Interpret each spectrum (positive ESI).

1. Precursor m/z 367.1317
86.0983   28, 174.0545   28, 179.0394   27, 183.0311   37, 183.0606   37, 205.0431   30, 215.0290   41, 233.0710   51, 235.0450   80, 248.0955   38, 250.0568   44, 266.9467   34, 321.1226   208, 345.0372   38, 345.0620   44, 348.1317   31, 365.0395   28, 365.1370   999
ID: Ion formula probably C17H23N2O5S+. This ion alone may not settle the call. Much of the strong signal is not assigned to this ion. Retention 107 s.

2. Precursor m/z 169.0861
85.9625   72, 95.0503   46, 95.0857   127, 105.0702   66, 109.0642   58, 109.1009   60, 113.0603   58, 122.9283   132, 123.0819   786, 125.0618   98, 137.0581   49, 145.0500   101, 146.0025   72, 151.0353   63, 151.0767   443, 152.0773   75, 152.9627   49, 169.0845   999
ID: The ion is C9H13O3+. This scan alone may not settle the call. Retention 120 s.

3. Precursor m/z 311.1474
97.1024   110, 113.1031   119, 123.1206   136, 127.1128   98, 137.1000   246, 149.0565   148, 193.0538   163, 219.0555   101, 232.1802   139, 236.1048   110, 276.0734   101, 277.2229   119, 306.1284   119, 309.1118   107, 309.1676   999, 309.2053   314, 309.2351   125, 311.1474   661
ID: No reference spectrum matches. No confident formula. Low-mass fragments fit 127.1128 C8H15O+, 97.1024 C7H13+. Retention 206 s.

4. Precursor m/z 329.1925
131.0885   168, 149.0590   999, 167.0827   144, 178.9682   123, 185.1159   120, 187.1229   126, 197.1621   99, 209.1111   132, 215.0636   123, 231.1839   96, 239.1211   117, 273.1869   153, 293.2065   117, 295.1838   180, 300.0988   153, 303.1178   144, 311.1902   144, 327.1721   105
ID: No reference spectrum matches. No confident formula. Retention 219 s.

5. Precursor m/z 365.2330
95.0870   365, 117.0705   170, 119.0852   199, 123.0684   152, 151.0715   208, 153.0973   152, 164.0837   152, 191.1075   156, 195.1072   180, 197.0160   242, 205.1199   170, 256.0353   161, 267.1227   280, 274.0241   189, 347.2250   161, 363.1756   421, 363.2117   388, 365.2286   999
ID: Ion formula probably C21H33O5+. Retention 251 s.

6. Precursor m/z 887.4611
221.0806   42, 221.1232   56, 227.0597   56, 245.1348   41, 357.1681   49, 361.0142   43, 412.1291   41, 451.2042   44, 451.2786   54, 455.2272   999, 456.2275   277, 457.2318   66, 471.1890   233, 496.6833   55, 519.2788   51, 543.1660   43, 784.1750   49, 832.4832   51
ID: Ion formula probably C42H72NaO18+. Retention 253 s.
Assigned peaks: 543.1660 C22H32NaO14+; 471.1890 C22H31O11+; 451.2786 C27H40NaO4+; 245.1348 C10H22NaO5+; 221.0806 C12H13O4+

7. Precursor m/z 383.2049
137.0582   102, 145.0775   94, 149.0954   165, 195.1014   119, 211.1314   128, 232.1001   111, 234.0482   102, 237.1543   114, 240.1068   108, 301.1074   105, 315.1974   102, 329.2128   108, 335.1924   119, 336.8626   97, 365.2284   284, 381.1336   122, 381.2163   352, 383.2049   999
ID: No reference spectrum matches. No confident formula. Retention 285 s.

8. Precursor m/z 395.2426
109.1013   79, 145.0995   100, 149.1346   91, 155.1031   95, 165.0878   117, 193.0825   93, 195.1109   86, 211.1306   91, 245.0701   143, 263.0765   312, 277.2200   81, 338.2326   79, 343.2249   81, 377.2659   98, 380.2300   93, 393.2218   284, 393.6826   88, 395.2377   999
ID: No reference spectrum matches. No confident formula. Low-mass fragments fit 109.1013 C8H13+. Retention 289 s.

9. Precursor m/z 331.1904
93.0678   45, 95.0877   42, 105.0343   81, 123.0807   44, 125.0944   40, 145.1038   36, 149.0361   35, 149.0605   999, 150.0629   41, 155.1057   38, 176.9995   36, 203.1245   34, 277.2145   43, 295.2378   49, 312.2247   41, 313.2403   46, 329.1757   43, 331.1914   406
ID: Ion C20H27O4+, likely [M+H]+ of C20H26O4; structure open. Estimated probability 0.84. Retention 311 s.
Assigned peaks: 331.1914 C20H27O4+ precursor; 149.0605 C9H9O2+ (C11H18O2 lost); 123.0807 C8H11O+; 105.0343 C7H5O+

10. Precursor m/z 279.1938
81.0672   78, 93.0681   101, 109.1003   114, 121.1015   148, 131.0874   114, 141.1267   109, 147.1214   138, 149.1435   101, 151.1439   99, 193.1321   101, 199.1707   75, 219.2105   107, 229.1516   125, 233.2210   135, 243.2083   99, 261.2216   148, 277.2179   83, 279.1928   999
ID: Ion formula probably C15H28NaO3+. This ion alone may not settle the call. Retention 330 s.

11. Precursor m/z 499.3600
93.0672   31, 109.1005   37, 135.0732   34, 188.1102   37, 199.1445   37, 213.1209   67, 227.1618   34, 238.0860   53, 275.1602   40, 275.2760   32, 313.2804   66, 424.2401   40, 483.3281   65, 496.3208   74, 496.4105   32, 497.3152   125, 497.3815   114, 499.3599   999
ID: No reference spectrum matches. No confident formula. Retention 453 s.

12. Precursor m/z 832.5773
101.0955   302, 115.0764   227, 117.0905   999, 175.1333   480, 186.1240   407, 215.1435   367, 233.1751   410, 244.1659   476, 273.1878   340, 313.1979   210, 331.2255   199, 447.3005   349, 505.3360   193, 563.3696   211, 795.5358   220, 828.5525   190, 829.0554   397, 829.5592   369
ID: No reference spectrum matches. No confident formula. Low-mass fragments fit 115.0764 C6H11O2+. Retention 539 s.

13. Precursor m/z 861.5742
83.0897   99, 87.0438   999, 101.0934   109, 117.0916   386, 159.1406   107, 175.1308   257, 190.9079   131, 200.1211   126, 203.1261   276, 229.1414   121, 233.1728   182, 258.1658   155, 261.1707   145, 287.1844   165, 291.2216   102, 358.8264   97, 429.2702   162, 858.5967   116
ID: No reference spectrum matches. No confident formula. Low-mass fragments fit 117.0916 C6H13O2+, 87.0438 C4H7O2+. Retention 562 s.

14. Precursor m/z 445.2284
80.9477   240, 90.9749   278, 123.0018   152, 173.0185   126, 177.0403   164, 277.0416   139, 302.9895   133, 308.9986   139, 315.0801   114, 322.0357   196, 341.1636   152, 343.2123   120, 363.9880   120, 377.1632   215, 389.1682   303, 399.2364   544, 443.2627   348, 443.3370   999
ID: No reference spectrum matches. No confident formula. Precursor loses C4H8 to 389.1682. Retention 640 s.

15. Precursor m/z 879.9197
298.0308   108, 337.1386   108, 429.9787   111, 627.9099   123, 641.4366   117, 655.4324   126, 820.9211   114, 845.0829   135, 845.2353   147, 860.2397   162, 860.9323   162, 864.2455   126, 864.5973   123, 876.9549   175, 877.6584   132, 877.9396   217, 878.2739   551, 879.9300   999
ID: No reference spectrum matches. No confident formula. Retention 642 s.

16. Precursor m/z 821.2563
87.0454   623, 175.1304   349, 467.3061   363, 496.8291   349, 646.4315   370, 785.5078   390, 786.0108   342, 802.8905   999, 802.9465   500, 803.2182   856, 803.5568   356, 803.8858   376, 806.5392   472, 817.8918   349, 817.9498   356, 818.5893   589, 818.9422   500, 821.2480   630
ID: Ion formula probably C34H46NO22+. The selected precursor is its M+1 isotope peak. Retention 643 s.

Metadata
Source: Homo sapiens
MS platform: maXis
This injection: material: feces
Study: Danone fermentation study
Tags: fecal, fermentation, fermented foods
